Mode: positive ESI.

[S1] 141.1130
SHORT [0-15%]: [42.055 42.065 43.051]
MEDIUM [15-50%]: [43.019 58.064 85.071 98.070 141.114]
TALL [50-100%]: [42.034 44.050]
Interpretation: [M+H]+ of C6H12N4; best candidate, uncertain: Methenamine, C1N2CN3CN1CN(C2)C3. This scan alone may not settle the call. Estimated probability 0.64. Eluted at 5830 s.
Candidates for C6H12N4 [M+H]+, with the chance of each: 0.64 Methenamine, C1N2CN3CN1CN(C2)C3 | 0.16 1,3,5,7-tetrazatricyclo[5.1.1.13,5]decane, C1N2CN1CN1CN(C1)C2 | 0.20 not listed
Peak assignments: 141.114 precursor | 44.050 C2H6N+ | 42.034 C2H4N+

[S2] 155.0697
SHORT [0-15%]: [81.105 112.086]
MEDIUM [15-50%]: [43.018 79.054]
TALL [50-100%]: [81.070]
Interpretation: Ion C8H11O3+, likely [M+H]+ of C8H10O3; structure open. Estimated probability 0.88. Eluted at 5852 s.
Candidates for C8H10O3 [M+H]+, with the chance of each: 0.09 Terrein, CC=CC1=CC(=O)C(O)C1O | 0.03 4-hydroxy-3,5,6-trimethyl-2H-pyran-2-one, Cc1oc(=O)c(C)c(O)c1C | 0.88 not listed
Peak assignments: 81.070 C6H9+ | 79.054 C6H7+ | 43.018 C2H3O+

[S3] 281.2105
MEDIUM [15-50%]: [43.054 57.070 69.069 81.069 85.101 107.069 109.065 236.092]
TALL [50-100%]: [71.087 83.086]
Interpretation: The ion is C17H29O3+. Estimated probability 0.99. Eluted at 5854 s.
Peak assignments: 109.065 C7H9O+ | 85.101 C6H13+ | 83.086 C6H11+ | 81.069 C6H9+ | 69.069 C5H9+ | 57.070 C4H9+ | 43.054 C3H7+

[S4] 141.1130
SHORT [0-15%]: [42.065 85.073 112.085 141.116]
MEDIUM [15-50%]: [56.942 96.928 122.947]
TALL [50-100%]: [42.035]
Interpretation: Likely Methenamine, C1N2CN3CN1CN(C2)C3 (C6H12N4, [M+H]+). Class: Diazinanes. This scan alone may not settle the call. Estimated probability 0.86. Eluted at 6031 s.
Candidates for C6H12N4 [M+H]+, with the chance of each: 0.86 Methenamine, C1N2CN3CN1CN(C2)C3 | 0.14 not listed
Peak assignments: 42.035 C2H4N+

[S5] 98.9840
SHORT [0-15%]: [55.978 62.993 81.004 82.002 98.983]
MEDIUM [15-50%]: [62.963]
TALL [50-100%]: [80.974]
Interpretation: Likely inorganic or metal-containing ion. Estimated probability 0.80. Eluted at 6073 s.

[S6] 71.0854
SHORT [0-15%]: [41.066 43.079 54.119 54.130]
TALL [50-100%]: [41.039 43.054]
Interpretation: The ion is C5H11+. Estimated probability 1.00. Eluted at 6120 s.
Peak assignments: 43.054 C3H7+ | 41.039 C3H5+

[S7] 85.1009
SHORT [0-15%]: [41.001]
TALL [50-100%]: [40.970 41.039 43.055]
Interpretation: The ion is C6H13+. Estimated probability 0.98. Eluted at 6121 s.
Peak assignments: 43.055 C3H7+ | 41.039 C3H5+

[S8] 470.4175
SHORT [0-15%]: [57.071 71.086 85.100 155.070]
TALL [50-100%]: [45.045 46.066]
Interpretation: Low-mass fragments fit 71.086 C5H11+, 46.066 C2H8N+. Formula: undetermined. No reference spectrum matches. Eluted at 6121 s.

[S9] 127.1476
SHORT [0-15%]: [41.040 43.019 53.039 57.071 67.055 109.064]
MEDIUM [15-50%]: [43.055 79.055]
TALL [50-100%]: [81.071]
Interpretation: The ion is C9H19+. Much of the strong signal is not assigned to this ion. Eluted at 6125 s.

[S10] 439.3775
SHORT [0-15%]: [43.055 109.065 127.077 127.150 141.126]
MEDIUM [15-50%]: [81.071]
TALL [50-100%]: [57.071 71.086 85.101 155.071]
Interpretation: [M+H]+ of C27H50O4; a weak lead is CC(C)CCCCCCCCOC(=O)C1CCCCC1C(=O)OCCCCCC(C)C or something close to it. Class: Fatty Acyls. Estimated probability 0.53. Eluted at 6133 s.
Candidates for C27H50O4 [M+H]+, with the chance of each: 0.10 CC(C)CCCCCCCOC(=O)C1CCCCC1C(=O)OCCCCCCC(C)C (in silico) | 0.08 CC(C)CCCCCCCCOC(=O)C1CCCCC1C(=O)OCCCCCC(C)C | 0.07 CC(C)CCCCCCCCCOC(=O)C1CCCCC1C(=O)OCCCCC(C)C | 0.05 CC(C)CCCCCCCCCCOC(=O)C1CCCCC1C(=O)OCCCC(C)C | 0.03 CCCCCCCOC(=O)C1CCCCC1C(=O)OCCCCCCCCCC(C)C | 0.67 not listed
Peak assignments: 155.071 C8H11O3+ | 109.065 C7H9O+ | 85.101 C6H13+ | 71.086 C5H11+ | 57.071 C4H9+ | 43.055 C3H7+

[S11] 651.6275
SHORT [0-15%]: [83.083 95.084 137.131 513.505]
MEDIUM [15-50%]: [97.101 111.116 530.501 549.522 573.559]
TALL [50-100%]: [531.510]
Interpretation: Ion formula probably C42H83O4+. Much of the strong signal is not assigned to this ion. Eluted at 6166 s.

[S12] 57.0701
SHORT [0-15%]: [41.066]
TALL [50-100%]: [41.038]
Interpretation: The ion is C4H9+. May be an in-source fragment. Estimated probability 0.98. Eluted at 6168 s.
Peak assignments: 41.038 C3H5+

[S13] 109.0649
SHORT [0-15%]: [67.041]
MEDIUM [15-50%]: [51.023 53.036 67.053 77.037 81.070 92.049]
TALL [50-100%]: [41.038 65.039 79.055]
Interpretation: Ion C7H9O+, likely [M+H]+ of C7H8O; structure open. Estimated probability 0.78. Eluted at 6173 s.
Peak assignments: 81.070 C6H9+ | 79.055 C6H7+ | 67.053 C5H7+ | 65.039 C5H5+ | 51.023 C4H3+ | 41.038 C3H5+

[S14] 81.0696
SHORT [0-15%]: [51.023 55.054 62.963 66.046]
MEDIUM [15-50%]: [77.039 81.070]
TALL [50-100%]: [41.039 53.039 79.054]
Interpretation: Ion formula probably C6H9+. Estimated probability 0.73. Eluted at 6174 s.
Peak assignments: 81.070 precursor | 55.054 C4H7+ | 53.039 C4H5+ | 41.039 C3H5+

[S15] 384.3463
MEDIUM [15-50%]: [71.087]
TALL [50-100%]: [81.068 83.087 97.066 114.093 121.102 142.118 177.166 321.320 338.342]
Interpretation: The ion is C23H46NO3+. Eluted at 6180 s.

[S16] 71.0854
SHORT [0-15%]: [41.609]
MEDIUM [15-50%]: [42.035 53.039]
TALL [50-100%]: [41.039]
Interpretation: Ion formula probably C5H11+. May be an in-source fragment. Estimated probability 0.75. Eluted at 6188 s.
Peak assignments: 41.039 C3H5+

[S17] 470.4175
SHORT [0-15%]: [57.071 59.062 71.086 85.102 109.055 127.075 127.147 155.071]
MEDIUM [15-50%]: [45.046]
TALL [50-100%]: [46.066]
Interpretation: Low-mass fragments fit 85.102 C6H13+, 71.086 C5H11+, 57.071 C4H9+, 46.066 C2H8N+. Tentative formulas, best first: C28H56NO4+ (score 0.48, explains 76%). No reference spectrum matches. Eluted at 6191 s.

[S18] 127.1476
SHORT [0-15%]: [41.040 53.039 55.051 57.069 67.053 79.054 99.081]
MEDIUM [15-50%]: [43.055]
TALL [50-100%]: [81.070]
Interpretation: The ion is C9H19+. Much of the strong signal is not assigned to this ion. Eluted at 6195 s.

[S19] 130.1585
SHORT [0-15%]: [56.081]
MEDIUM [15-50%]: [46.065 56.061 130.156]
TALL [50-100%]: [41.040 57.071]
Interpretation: The ion is C8H20N+. Class: Organonitrogen compounds. Estimated probability 1.00. Eluted at 6207 s.
Peak assignments: 46.065 C2H8N+ | 41.040 C3H5+

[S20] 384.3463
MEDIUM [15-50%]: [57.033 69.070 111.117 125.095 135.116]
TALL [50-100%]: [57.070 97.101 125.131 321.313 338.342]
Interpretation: Ion C23H46NO3+, likely [M+H]+ of C23H45NO3; structure open. Estimated probability 0.82. Eluted at 6213 s.
Candidates for C23H45NO3 [M+H]+, with the chance of each: 0.15 23-amino-23-oxotricosanoic acid, NC(=O)CCCCCCCCCCCCCCCCCCCCCC(=O)O | 0.85 not listed
Peak assignments: 338.342 C22H44NO+ | 321.313 C22H41O+ | 135.116 C10H15+ | 125.095 C8H13O+ | 111.117 C8H15+ | 97.101 C7H13+ | 69.070 C5H9+ | 57.070 C4H9+ | 57.033 C3H5O+

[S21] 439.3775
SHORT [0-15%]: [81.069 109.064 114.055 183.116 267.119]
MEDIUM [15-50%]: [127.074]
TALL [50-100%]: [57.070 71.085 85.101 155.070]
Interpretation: [M+H]+ of C27H50O4; a weak lead is CC(C)CCCCCCCCOC(=O)C1CCCCC1C(=O)OCCCCCC(C)C or something close to it. Class: Fatty Acyls. Estimated probability 0.53. Eluted at 6215 s.
Candidates for C27H50O4 [M+H]+, with the chance of each: 0.10 CC(C)CCCCCCCOC(=O)C1CCCCC1C(=O)OCCCCCCC(C)C (in silico) | 0.08 CC(C)CCCCCCCCOC(=O)C1CCCCC1C(=O)OCCCCCC(C)C | 0.07 CC(C)CCCCCCCCCOC(=O)C1CCCCC1C(=O)OCCCCC(C)C | 0.05 CC(C)CCCCCCCCCCOC(=O)C1CCCCC1C(=O)OCCCC(C)C | 0.03 CCCCCCCOC(=O)C1CCCCC1C(=O)OCCCCCCCCCC(C)C | 0.67 not listed
Peak assignments: 183.116 C14H15+ | 155.070 C8H11O3+ | 109.064 C7H9O+ | 85.101 C6H13+ | 71.085 C5H11+ | 57.070 C4H9+

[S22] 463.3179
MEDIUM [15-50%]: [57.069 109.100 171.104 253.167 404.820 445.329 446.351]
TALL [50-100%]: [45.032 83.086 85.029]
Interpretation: Low-mass fragments fit 85.029 C4H5O2+, 83.086 C6H11+, 57.069 C4H9+. Formula: undetermined. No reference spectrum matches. Eluted at 6220 s.

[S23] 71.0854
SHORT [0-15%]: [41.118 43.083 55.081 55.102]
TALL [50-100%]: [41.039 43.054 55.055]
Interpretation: The ion is C5H11+. May be an in-source fragment. Estimated probability 0.90. Eluted at 6221 s.
Peak assignments: 55.055 C4H7+ | 43.054 C3H7+ | 41.039 C3H5+

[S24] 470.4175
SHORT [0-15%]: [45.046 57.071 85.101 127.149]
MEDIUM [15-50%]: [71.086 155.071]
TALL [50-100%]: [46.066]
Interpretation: Tentative formulas, best first: C28H56NO4+ (score 0.56, explains 82%). Under C28H56NO4+: peaks explained: 155.071 C8H11O3+, 85.101 C6H13+, 71.086 C5H11+, 57.071 C4H9+, 46.066 C2H8N+. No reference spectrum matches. Eluted at 6224 s.

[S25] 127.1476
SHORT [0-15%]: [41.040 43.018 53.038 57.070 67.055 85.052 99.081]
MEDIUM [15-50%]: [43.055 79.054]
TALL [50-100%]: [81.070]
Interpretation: The ion is C9H19+. Much of the strong signal is not assigned to this ion. Eluted at 6227 s.

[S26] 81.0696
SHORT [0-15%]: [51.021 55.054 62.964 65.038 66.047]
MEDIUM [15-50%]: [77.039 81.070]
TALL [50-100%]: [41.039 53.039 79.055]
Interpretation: Ion formula probably C6H9+. May be an in-source fragment. Estimated probability 0.73. Eluted at 6243 s.
Peak assignments: 81.070 precursor | 65.038 C5H5+ | 55.054 C4H7+ | 53.039 C4H5+ | 41.039 C3H5+

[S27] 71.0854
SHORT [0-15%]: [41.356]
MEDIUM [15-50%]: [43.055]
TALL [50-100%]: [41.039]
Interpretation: The ion is C5H11+. May be an in-source fragment. Estimated probability 1.00. Eluted at 6256 s.
Peak assignments: 43.055 C3H7+ | 41.039 C3H5+

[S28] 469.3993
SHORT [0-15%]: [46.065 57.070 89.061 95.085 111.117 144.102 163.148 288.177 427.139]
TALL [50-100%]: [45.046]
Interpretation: Tentative formulas, best first: C27H53N2O4+ (score 0.70, explains 61%). The first would be C27H52N2O4 as [M+H]+. Under C27H53N2O4+: main product ions: 163.148 C12H19+, 144.102 C7H14NO2+, 111.117 C8H15+, 57.070 C4H9+, 46.065 C2H8N+. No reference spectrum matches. Eluted at 6257 s.

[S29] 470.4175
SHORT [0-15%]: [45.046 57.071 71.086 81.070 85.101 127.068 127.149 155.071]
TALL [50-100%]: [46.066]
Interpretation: Low-mass fragments fit 155.071 C8H11O3+, 85.101 C6H13+, 71.086 C5H11+, 57.071 C4H9+. Formula: undetermined. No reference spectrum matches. Eluted at 6258 s.

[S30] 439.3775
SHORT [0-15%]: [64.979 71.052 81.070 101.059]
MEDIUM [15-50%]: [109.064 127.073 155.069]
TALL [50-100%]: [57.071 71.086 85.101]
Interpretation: [M+H]+ of C27H50O4; a weak lead is CC(C)CCCCCCCCOC(=O)C1CCCCC1C(=O)OCCCCCC(C)C or something close to it. Estimated probability 0.52. Eluted at 6259 s.
Candidates for C27H50O4 [M+H]+, with the chance of each: 0.10 CC(C)CCCCCCCOC(=O)C1CCCCC1C(=O)OCCCCCCC(C)C (in silico) | 0.08 CC(C)CCCCCCCCOC(=O)C1CCCCC1C(=O)OCCCCCC(C)C | 0.07 CC(C)CCCCCCCCCOC(=O)C1CCCCC1C(=O)OCCCCC(C)C | 0.05 CC(C)CCCCCCCCCCOC(=O)C1CCCCC1C(=O)OCCCC(C)C | 0.03 CCCCCCCOC(=O)C1CCCCC1C(=O)OCCCCCCCCCC(C)C | 0.67 not listed
Peak assignments: 109.064 C7H9O+ | 101.059 C5H9O2+ | 85.101 C6H13+ | 81.070 C6H9+ | 71.086 C5H11+ | 57.071 C4H9+

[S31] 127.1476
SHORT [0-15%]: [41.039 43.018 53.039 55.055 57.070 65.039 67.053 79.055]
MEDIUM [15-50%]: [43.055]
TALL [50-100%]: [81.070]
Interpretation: The ion is C9H19+. Much of the strong signal is not assigned to this ion. Eluted at 6263 s.

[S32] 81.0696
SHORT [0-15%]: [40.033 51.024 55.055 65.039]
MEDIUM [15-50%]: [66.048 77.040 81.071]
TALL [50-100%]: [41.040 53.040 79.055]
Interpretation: The ion is C6H9+. May be an in-source fragment. Eluted at 6278 s.

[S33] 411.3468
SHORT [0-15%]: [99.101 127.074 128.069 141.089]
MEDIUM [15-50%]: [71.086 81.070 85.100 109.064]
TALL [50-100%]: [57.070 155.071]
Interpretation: Ion C25H47O4+, likely [M+H]+ of C25H46O4; structure open. Class: Fatty Acyls. Estimated probability 0.95. Eluted at 6280 s.
Candidates for C25H46O4 [M+H]+, with the chance of each: 0.10 CC(C)CCCCCCOC(=O)C1CCCCC1C(=O)OCCCCCC(C)C | 0.90 not listed
Peak assignments: 155.071 C8H11O3+ | 109.064 C7H9O+ | 85.100 C6H13+ | 81.070 C6H9+ | 71.086 C5H11+ | 57.070 C4H9+

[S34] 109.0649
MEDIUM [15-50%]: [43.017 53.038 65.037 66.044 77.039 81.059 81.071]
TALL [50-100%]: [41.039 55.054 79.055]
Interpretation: Ion C7H9O+, likely [M+H]+ of C7H8O; structure open. Estimated probability 0.79. Eluted at 6284 s.
Peak assignments: 81.071 C6H9+ | 79.055 C6H7+ | 77.039 C6H5+ | 55.054 C4H7+ | 53.038 C4H5+ | 43.017 C2H3O+ | 41.039 C3H5+

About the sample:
Organism: Homo sapiens
Acquired on: 6545 Q-TOF LC/MS
This injection: a blank or control run
Data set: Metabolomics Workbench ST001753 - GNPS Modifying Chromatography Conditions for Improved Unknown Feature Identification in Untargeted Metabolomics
Tags: GNPS
